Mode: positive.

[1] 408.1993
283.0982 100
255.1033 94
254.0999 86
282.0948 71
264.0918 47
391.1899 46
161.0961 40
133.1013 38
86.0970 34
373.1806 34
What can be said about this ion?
Fragments with one fitting formula: 133.1013 C10H13+, 86.0970 C5H12N+. Formula: undetermined. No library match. It comes off at 9.2 min.

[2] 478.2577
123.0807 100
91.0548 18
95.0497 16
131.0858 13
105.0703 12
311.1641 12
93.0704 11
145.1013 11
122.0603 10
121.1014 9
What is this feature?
Fragments with one fitting formula: 145.1013 C11H13+, 131.0858 C10H11+, 123.0807 C8H11O+, 122.0603 C7H8NO+, 121.1014 C9H13+, 105.0703 C8H9+, 95.0497 C6H7O+, 93.0704 C7H9+, 91.0548 C7H7+. Candidate ion formulas, none certain: C29H36NO5+ (score 0.24, explains 100%). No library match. It comes off at 9.2 min.

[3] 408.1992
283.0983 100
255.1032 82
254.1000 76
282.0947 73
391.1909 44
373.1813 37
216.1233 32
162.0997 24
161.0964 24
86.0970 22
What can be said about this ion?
Fragments with one fitting formula: 86.0970 C5H12N+. Formula: undetermined. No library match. It comes off at 9.2 min.

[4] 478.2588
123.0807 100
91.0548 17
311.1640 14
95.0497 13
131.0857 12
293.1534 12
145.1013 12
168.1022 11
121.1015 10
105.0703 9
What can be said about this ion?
Candidate ion formulas, none certain: C29H36NO5+ (score 0.85, explains 100%). Top candidate: [M+H]+ of C29H35NO5. If C29H36NO5+: peaks explained: 311.1640 C20H23O3+, 293.1534 C20H21O2+, 168.1022 C9H14NO2+, 145.1013 C11H13+, 131.0857 C10H11+, 123.0807 C8H11O+, 121.1015 C9H13+, 105.0703 C8H9+, 95.0497 C6H7O+, 91.0548 C7H7+. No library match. It comes off at 9.2 min.

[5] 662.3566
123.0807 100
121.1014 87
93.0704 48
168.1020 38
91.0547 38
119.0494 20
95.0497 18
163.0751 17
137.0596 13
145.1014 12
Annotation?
Fragments with one fitting formula: 145.1014 C11H13+, 123.0807 C8H11O+, 121.1014 C9H13+, 95.0497 C6H7O+, 93.0704 C7H9+, 91.0547 C7H7+. Candidate ion formulas, none certain: C32H56NO11S+ (score 0.14, explains 96%). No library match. It comes off at 9.3 min.

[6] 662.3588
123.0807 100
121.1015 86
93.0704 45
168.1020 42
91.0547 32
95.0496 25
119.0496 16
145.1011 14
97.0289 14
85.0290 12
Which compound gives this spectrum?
Candidate ion formulas, none certain: C28H56NO16+ (score 0.62, explains 96%). If C28H56NO16+: peaks explained: 168.1020 C9H14NO2+, 145.1011 C11H13+, 123.0807 C8H11O+, 121.1015 C9H13+, 119.0496 C8H7O+, 97.0289 C5H5O2+, 95.0496 C6H7O+, 93.0704 C7H9+, 91.0547 C7H7+, 85.0290 C4H5O2+. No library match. It comes off at 9.3 min.

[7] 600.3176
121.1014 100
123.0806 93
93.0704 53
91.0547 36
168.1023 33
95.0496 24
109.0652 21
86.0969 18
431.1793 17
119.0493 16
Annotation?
Ion formula probably C33H46NO9+. Estimated probability 0.65. It comes off at 9.4 min.
Peaks:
  m/z 168.1023 C9H14NO2+
  m/z 123.0806 C8H11O+
  m/z 121.1014 C9H13+
  m/z 119.0493 C8H7O+
  m/z 109.0652 C7H9O+
  m/z 95.0496 C6H7O+
  m/z 93.0704 C7H9+
  m/z 91.0547 C7H7+

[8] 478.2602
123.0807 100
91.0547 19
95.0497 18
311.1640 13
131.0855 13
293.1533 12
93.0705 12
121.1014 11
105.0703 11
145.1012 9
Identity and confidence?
Fragments with one fitting formula: 145.1012 C11H13+, 131.0855 C10H11+, 123.0807 C8H11O+, 121.1014 C9H13+, 105.0703 C8H9+, 95.0497 C6H7O+, 93.0705 C7H9+, 91.0547 C7H7+. Candidate ion formulas, none certain: C29H36NO5+ (score 0.17, explains 100%). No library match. It comes off at 9.3 min.

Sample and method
Organism: Streptomyces cattleya
Acquired on: Q Exactive
Medium: R5A
Genotype: wild type
Extract: PBS
Dataset: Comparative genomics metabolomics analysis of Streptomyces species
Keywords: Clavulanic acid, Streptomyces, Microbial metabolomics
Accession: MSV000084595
